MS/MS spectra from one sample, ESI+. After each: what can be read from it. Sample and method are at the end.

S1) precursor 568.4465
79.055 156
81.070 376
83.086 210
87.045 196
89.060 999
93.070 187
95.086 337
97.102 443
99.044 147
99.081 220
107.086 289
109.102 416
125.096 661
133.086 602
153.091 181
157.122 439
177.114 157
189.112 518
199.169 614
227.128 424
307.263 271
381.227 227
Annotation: Fragments with one fitting formula: 157.122 C9H17O2+, 125.096 C8H13O+, 109.102 C8H13+, 107.086 C8H11+, 99.081 C6H11O+, 99.044 C5H7O2+, 97.102 C7H13+, 95.086 C7H11+, 93.070 C7H9+, 89.060 C4H9O2+, 87.045 C4H7O2+, 83.086 C6H11+, 81.070 C6H9+, 79.055 C6H7+. No formula scored well. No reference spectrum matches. Eluted at 5.1 min.

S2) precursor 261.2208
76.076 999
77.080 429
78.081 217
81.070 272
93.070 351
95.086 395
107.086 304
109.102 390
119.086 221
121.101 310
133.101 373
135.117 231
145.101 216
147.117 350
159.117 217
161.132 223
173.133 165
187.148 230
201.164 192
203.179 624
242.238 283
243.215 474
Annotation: C18H29O+; most likely C18H28O as [M+H]+. No structure assigned. Estimated probability 0.84. Eluted at 5.1 min.
Peak formulas, by exact mass: 81.070: C6H9+; 93.070: C7H9+; 95.086: C7H11+; 107.086: C8H11+; 109.102: C8H13+; 119.086: C9H11+; 121.101: C9H13+; 135.117: C10H15+; 145.101: C11H13+; 147.117: C11H15+; 159.117: C12H15+; 161.132: C12H17+; 173.133: C13H17+; 187.148: C14H19+; 201.164: C15H21+; 203.179: C15H23+

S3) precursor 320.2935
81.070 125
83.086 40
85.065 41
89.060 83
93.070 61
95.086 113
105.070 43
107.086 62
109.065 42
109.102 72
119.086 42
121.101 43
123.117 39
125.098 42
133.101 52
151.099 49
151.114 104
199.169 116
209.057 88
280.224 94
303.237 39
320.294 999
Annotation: Fragments with one fitting formula: 123.117 C9H15+, 121.101 C9H13+, 119.086 C9H11+, 109.102 C8H13+, 109.065 C7H9O+, 107.086 C8H11+, 105.070 C8H9+, 95.086 C7H11+, 93.070 C7H9+, 89.060 C4H9O2+, 85.065 C5H9O+, 83.086 C6H11+, 81.070 C6H9+. No formula scored well. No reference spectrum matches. Eluted at 5.1 min.

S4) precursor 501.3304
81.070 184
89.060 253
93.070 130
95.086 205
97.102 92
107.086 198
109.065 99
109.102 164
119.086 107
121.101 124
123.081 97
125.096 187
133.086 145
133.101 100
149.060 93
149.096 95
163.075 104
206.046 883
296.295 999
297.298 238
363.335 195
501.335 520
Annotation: Fragments with one fitting formula: 149.096 C10H13O+, 125.096 C8H13O+, 123.081 C8H11O+, 121.101 C9H13+, 119.086 C9H11+, 109.102 C8H13+, 109.065 C7H9O+, 107.086 C8H11+, 97.102 C7H13+, 95.086 C7H11+, 93.070 C7H9+, 89.060 C4H9O2+, 81.070 C6H9+. No formula scored well. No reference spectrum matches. Eluted at 5.2 min.

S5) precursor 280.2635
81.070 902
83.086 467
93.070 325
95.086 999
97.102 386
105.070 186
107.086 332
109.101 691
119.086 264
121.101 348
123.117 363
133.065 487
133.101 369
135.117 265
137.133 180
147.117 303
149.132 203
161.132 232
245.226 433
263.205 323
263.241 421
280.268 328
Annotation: Probably FA 18:2 amide, C18H33NO, as [M+H]+. Estimated probability 0.77. Eluted at 5.2 min.
Peak formulas, by exact mass: 81.070: C6H9+; 83.086: C6H11+; 93.070: C7H9+; 95.086: C7H11+; 97.102: C7H13+; 105.070: C8H9+; 107.086: C8H11+; 109.101: C8H13+; 119.086: C9H11+; 121.101: C9H13+; 123.117: C9H15+; 135.117: C10H15+; 137.133: C10H17+; 147.117: C11H15+; 149.132: C11H17+; 245.226: C18H29+

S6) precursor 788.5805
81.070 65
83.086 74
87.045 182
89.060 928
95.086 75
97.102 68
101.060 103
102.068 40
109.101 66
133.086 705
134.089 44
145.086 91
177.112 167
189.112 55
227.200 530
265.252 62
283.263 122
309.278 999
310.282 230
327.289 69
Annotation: Fragments with one fitting formula: 145.086 C7H13O3+, 109.101 C8H13+, 101.060 C5H9O2+, 97.102 C7H13+, 95.086 C7H11+, 89.060 C4H9O2+, 87.045 C4H7O2+, 83.086 C6H11+, 81.070 C6H9+. No formula scored well. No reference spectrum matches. Eluted at 5.3 min.

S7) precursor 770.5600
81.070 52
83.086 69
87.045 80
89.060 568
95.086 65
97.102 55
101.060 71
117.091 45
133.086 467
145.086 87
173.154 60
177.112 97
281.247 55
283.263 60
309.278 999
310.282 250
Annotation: Best ion formula, uncertain: C39H80NO13+. Estimated probability 0.51. Eluted at 5.8 min.
Peak formulas, by exact mass: 81.070: C6H9+; 83.086: C6H11+; 87.045: C4H7O2+; 89.060: C4H9O2+; 95.086: C7H11+; 97.102: C7H13+; 101.060: C5H9O2+; 117.091: C6H13O2+; 145.086: C7H13O3+; 173.154: C10H21O2+; 177.112: C8H17O4+; 281.247: C18H33O2+; 283.263: C18H35O2+; 309.278: C20H37O2+

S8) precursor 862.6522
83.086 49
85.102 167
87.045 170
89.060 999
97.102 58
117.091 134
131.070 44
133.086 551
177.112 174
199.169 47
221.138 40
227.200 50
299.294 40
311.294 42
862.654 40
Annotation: Fragments with one fitting formula: 117.091 C6H13O2+, 97.102 C7H13+, 89.060 C4H9O2+, 87.045 C4H7O2+, 85.102 C6H13+. No formula scored well. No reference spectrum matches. Eluted at 5.8 min.

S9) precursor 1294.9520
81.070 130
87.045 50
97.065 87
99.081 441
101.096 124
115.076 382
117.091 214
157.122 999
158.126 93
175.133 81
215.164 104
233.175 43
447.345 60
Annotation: Fragments with one fitting formula: 157.122 C9H17O2+, 117.091 C6H13O2+, 115.076 C6H11O2+, 101.096 C6H13O+, 99.081 C6H11O+, 97.065 C6H9O+, 87.045 C4H7O2+, 81.070 C6H9+. No formula scored well. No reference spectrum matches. Eluted at 6.4 min.

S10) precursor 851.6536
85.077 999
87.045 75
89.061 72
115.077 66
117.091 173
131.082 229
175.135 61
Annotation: Fragments with one fitting formula: 131.082 C5H11N2O2+, 117.091 C6H13O2+, 85.077 C4H9N2+. No formula scored well. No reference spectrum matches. Eluted at 6.4 min.

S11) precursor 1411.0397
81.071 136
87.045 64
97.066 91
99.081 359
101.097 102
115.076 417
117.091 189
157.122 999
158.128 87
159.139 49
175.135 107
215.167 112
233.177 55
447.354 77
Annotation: Fragments with one fitting formula: 157.122 C9H17O2+, 117.091 C6H13O2+, 115.076 C6H11O2+, 99.081 C6H11O+, 81.071 C6H9+. No formula scored well. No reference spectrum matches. Eluted at 6.7 min.

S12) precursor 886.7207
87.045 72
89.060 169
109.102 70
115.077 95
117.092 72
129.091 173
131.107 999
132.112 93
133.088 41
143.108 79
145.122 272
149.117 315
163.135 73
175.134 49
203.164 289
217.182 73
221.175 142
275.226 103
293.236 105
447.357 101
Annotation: Fragments with one fitting formula: 149.117 C7H17O3+, 145.122 C8H17O2+, 131.107 C7H15O2+, 129.091 C7H13O2+, 89.060 C4H9O2+. No formula scored well. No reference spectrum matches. Eluted at 6.8 min.

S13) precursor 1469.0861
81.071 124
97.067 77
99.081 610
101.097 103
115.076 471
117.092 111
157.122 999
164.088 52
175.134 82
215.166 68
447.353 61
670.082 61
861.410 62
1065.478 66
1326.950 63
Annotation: Fragments with one fitting formula: 115.076 C6H11O2+, 99.081 C6H11O+. No formula scored well. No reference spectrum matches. Eluted at 7.0 min.

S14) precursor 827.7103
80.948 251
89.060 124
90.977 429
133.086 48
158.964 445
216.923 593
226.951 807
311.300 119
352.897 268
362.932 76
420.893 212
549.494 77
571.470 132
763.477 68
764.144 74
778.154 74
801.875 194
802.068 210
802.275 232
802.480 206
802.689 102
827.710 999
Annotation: Best ion formula, uncertain: C51H96NaO6+. This ion alone may not settle the call. Some main peaks are unassigned, so the spectrum may be mixed. Eluted at 7.7 min.

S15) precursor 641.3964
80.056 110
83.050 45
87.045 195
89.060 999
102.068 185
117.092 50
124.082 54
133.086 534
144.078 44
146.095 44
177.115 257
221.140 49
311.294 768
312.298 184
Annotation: Fragments with one fitting formula: 89.060 C4H9O2+, 87.045 C4H7O2+. No formula scored well. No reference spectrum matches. Eluted at 7.8 min.

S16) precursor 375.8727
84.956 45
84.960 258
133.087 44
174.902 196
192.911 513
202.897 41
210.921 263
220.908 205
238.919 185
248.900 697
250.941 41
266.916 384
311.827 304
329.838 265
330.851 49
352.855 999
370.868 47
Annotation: Likely inorganic or metal-containing ion. Estimated probability 0.80. Eluted at 8.0 min.

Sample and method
Species: Homo sapiens
Instrument: Q Exactive
Preparation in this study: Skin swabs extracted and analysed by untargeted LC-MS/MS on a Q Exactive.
Sample metadata: material: skin swab
Study: MS Person Group 2
Keywords: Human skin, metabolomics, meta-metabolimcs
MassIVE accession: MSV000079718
